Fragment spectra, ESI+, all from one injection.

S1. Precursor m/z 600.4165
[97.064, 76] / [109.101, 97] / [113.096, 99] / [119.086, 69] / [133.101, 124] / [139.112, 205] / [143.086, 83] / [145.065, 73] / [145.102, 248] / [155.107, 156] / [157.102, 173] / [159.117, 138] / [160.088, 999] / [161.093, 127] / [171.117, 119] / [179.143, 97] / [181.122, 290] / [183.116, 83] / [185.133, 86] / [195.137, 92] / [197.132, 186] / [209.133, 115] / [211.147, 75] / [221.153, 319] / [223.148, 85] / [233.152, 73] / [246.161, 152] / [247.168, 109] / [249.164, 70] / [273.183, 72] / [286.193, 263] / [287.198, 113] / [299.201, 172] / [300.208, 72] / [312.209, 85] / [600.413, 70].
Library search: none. No confident formula. Fragments with one fitting formula: 171.117 C13H15+, 159.117 C12H15+, 155.107 C9H15O2+, 145.102 C11H13+, 143.086 C11H11+, 139.112 C9H15O+, 133.101 C10H13+, 109.101 C8H13+. tR 9.4 min.

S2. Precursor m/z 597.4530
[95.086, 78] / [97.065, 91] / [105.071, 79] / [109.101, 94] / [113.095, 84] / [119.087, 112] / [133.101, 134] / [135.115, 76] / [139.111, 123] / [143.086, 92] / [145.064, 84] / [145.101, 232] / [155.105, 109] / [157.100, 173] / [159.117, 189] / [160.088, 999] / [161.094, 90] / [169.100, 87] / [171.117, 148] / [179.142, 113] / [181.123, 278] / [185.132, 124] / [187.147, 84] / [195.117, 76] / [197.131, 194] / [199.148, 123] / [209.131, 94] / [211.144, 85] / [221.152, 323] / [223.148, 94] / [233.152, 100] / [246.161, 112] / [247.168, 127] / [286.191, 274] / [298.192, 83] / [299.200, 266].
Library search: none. No confident formula. Fragments with one fitting formula: 171.117 C13H15+, 159.117 C12H15+, 145.064 C10H9O+, 143.086 C11H11+, 139.111 C9H15O+, 109.101 C8H13+, 97.065 C6H9O+. tR 9.4 min.

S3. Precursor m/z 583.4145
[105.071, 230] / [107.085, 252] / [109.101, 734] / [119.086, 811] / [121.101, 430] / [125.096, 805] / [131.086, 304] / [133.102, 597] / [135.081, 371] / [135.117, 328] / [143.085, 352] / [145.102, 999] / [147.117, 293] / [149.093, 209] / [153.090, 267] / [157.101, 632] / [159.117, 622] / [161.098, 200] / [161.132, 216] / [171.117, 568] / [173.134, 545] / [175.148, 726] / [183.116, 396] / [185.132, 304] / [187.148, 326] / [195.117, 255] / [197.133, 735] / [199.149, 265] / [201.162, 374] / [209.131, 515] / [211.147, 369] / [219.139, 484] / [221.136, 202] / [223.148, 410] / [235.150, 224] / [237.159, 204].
Fragment formulas: 145.102 C11H13+, 119.086 C9H11+. Ion formula probably C40H55O3+. tR 9.3 min.
Possible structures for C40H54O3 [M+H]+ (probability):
Adonixanthin, CC(C=CC=C(C)C=CC1=C(C)CC(O)CC1(C)C)=CC=CC=C(C)C=CC=C(C)C=CC1=C(C)C(=O)C(O)CC1(C)C, p=0.13
something else, p=0.87

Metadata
Source given for the study: food metagenome
MS platform: maXis
Study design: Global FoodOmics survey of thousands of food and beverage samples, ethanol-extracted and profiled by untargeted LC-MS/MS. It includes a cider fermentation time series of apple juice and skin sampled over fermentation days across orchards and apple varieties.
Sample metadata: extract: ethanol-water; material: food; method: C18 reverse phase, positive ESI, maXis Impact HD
Title: GFOP - Food - Plate1-26;28
Repository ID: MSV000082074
